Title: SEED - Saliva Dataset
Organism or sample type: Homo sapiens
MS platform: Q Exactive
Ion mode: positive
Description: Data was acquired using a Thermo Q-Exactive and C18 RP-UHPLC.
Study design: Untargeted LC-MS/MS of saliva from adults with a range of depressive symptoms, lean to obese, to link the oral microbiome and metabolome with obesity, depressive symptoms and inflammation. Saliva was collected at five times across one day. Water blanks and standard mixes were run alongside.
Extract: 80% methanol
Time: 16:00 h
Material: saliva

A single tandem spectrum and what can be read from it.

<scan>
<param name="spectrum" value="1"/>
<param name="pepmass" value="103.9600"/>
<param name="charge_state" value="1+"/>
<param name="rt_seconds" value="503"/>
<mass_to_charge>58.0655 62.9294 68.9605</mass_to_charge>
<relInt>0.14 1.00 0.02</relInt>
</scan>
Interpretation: Likely inorganic or metal-containing ion. A better scan would help confirm this. Estimated probability 0.78.
